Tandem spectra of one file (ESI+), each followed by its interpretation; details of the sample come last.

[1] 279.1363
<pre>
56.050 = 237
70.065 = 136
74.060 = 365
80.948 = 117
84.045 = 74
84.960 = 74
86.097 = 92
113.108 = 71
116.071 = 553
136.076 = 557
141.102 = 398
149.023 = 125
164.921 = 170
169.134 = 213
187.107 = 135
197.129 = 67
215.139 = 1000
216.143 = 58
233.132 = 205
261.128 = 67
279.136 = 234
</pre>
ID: Mass differences fit CH2O2 to 233.132. Peaks explained: 136.076 C8H10NO+, 116.071 C5H10NO2+. C14H19N2O4+; most likely C14H18N2O4 as [M+H]+. No structure assigned. Estimated probability 0.71. Observed at 0.7 min.

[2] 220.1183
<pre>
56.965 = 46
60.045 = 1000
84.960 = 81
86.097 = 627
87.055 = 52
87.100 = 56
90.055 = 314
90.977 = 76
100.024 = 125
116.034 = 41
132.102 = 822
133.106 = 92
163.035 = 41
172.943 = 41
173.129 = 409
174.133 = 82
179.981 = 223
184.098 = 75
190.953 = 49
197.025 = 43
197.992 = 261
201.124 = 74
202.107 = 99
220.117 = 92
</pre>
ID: C9H18NO5+; most likely C9H17NO5 as [M+H]+. No structure assigned. A better scan would help confirm this. Estimated probability 0.93. Observed at 0.6 min.
Structure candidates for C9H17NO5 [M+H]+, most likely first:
- pantothenic acid, CC(C)(CO)C(O)C(=O)NCCC(=O)O: 0.15
- CC(C)(CO)C(O)C(=O)OCCC(N)=O: 0.04
- other: 0.81

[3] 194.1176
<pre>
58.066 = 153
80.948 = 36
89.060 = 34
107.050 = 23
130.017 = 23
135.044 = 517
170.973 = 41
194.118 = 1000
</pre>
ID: Mass differences fit C3H9N to 135.044. C11H16NO2+; most likely C11H16NO2 as [M]+. No structure assigned. Estimated probability 0.86. Observed at 0.6 min.
Structure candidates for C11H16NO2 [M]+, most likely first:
- (4-carboxyphenyl)methyl-trimethylazanium, C[N+](C)(C)Cc1ccc(C(=O)O)cc1: 0.57
- (3-carboxyphenyl)methyl-trimethylazanium, C[N+](C)(C)Cc1cccc(C(=O)O)c1: 0.06
- other: 0.37

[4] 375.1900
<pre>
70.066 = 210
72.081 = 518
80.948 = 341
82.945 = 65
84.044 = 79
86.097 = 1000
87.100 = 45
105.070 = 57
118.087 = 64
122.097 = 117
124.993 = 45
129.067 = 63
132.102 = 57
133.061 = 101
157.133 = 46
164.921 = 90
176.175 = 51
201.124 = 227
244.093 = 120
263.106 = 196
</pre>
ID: C15H27N4O7+; most likely C15H26N4O7 as [M+H]+. No structure assigned. A better scan would help confirm this. Estimated probability 0.85. Observed at 0.7 min.

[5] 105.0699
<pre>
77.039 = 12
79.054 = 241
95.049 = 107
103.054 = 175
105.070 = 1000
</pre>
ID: Ion formula C8H9+; adduct and structure open. Observed at 0.7 min.

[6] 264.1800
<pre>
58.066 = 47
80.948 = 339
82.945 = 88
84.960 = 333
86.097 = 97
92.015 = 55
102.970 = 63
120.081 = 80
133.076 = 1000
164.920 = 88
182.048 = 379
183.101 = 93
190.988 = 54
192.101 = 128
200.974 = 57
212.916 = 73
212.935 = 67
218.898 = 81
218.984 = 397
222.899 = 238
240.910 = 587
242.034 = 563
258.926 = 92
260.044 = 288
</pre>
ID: Ion formula probably C12H26NO5+. A better scan would help confirm this. Some main peaks are unassigned, so the spectrum may be mixed. Observed at 0.7 min.

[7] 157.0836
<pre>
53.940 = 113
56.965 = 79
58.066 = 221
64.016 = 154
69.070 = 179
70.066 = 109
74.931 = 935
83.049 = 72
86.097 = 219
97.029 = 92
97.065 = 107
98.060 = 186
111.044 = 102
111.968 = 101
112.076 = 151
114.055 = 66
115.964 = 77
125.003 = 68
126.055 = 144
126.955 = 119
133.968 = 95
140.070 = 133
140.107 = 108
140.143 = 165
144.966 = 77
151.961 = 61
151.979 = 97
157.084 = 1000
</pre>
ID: Fragments with one fitting formula: 114.055 C5H8NO2+, 98.060 C5H8NO+, 97.029 C5H5O2+, 83.049 C5H7O+. Formula: undetermined. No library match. Observed at 0.6 min.

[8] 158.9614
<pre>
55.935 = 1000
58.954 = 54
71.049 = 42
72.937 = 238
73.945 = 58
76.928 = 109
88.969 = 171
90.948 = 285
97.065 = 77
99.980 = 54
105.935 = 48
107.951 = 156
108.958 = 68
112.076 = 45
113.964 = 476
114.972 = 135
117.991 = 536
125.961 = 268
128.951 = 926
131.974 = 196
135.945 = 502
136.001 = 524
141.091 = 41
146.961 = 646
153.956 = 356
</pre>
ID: Likely inorganic or metal-containing ion. Estimated probability 0.80. Observed at 0.7 min.

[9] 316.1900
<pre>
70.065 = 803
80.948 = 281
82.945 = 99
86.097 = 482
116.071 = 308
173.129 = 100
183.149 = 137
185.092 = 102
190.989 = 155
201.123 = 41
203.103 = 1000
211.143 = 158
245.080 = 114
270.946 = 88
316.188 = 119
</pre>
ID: Fragments with one fitting formula: 116.071 C5H10NO2+, 86.097 C5H12N+, 70.065 C4H8N+. Often a marker: 86.097 (leucine or isoleucine immonium), 70.065 (proline immonium); isomers are possible. Formula: undetermined. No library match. Observed at 0.6 min.

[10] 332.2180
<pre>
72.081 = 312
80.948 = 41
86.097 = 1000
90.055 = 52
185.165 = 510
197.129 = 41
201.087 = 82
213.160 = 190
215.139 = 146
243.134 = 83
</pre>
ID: Tentatively Leu-Val-Thr, CC(C)CC(N)C(=O)NC(C(=O)NC(C(=O)O)C(C)O)C(C)C or a related isomer (C15H29N3O5, [M+H]+). Likely class: Polypeptides. Estimated probability 0.50. Observed at 0.6 min.
Structure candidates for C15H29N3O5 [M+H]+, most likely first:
- Leu-Val-Thr, CC(C)CC(N)C(=O)NC(C(=O)NC(C(=O)O)C(C)O)C(C)C: 0.09
- Val-Leu-Thr, CC(C)CC(NC(=O)C(N)C(C)C)C(=O)NC(C(=O)O)C(C)O: 0.05
- Ile-Val-Thr, CCC(C)C(N)C(=O)NC(C(=O)NC(C(=O)O)C(C)O)C(C)C: 0.04
- other: 0.82

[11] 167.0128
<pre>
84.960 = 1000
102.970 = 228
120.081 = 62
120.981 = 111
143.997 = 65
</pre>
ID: Likely inorganic or metal-containing ion. Estimated probability 0.80. Observed at 0.6 min.

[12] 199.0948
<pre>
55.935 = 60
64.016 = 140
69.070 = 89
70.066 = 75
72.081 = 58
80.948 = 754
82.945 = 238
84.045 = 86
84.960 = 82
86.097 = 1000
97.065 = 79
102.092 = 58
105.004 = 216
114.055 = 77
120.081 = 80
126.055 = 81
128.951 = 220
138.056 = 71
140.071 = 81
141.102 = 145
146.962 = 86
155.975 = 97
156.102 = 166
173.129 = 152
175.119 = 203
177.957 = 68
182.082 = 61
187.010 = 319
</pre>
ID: Fragments with one fitting formula: 126.055 C6H8NO2+, 120.081 C8H10N+, 97.065 C6H9O+, 70.066 C4H8N+, 69.070 C5H9+. Formula: undetermined. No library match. Observed at 0.6 min.

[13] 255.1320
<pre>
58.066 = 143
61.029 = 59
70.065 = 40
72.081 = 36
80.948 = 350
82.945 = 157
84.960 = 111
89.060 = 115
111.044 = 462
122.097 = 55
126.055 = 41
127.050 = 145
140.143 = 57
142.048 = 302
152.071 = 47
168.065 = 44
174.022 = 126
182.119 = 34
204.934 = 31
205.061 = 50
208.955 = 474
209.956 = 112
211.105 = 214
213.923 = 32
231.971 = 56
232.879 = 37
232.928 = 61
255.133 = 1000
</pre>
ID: C10H20N2NaO4+; most likely C10H20N2O4 as [M+Na]+. No structure assigned. Likely class: Carboxylic acids and derivatives. A better scan would help confirm this. Estimated probability 0.89. Observed at 0.7 min.

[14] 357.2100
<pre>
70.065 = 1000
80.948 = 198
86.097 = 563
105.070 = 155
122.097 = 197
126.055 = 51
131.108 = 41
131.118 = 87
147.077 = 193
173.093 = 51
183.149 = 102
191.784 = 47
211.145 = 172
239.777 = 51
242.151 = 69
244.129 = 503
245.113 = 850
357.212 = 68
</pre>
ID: Fragments with one fitting formula: 147.077 C5H11N2O3+, 122.097 C8H12N+, 105.070 C8H9+, 86.097 C5H12N+, 70.065 C4H8N+. Often a marker: 86.097 (leucine or isoleucine immonium), 70.065 (proline immonium); isomers are possible. Formula: undetermined. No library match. Observed at 0.7 min.

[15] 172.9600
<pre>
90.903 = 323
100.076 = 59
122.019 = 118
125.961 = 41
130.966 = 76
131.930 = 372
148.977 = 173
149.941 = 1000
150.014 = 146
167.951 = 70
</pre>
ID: Likely inorganic or metal-containing ion. Estimated probability 0.80. Observed at 0.6 min.

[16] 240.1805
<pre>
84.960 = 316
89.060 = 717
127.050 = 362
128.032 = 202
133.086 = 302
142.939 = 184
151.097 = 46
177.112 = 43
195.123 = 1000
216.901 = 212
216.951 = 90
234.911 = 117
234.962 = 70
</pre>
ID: Mass differences fit C2H7N to 195.123. Likely 3,6,9,12-Tetraoxatetradecan-1-ol, CCOCCOCCOCCOCCO (C10H22O5, [M+NH4]+). Likely class: Organooxygen compounds. A better scan would help confirm this. Estimated probability 0.72. Observed at 0.6 min.
Structure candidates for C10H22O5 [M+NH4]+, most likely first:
- 3,6,9,12-Tetraoxatetradecan-1-ol, CCOCCOCCOCCOCCO: 0.72
- other: 0.28

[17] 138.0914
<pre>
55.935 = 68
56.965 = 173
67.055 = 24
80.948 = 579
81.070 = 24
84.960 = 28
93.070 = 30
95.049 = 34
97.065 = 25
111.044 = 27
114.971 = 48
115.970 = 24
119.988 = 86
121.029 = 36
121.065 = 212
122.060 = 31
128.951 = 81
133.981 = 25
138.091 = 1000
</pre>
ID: Mass differences fit NH3 to 121.065. Ion formula C8H12NO+; adduct and structure open. Observed at 0.6 min.

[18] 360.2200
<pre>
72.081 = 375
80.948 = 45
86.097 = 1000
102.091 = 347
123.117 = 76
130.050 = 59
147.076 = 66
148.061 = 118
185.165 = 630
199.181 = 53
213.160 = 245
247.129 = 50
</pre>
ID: Fragments with one fitting formula: 147.076 C5H11N2O3+, 130.050 C5H8NO3+, 123.117 C9H15+, 86.097 C5H12N+, 72.081 C4H10N+. Often a marker: 86.097 (leucine or isoleucine immonium); isomers are possible. Formula: undetermined. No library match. Observed at 0.6 min.

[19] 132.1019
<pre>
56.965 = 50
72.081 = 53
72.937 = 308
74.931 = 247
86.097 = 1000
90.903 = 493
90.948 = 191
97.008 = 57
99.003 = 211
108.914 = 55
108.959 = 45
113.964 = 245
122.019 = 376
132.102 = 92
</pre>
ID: Mass differences fit CH2O2 to 86.097. C6H14NO2+; most likely C6H13NO2 as [M+H]+. No structure assigned. Some main peaks are unassigned, so the spectrum may be mixed. Observed at 0.6 min.

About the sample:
Source given for the study: environmental samples
Acquired on: Q Exactive
Preparation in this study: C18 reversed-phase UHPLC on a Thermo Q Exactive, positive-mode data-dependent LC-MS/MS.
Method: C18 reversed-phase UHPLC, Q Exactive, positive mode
Dataset: EMP 500 Metabolomics
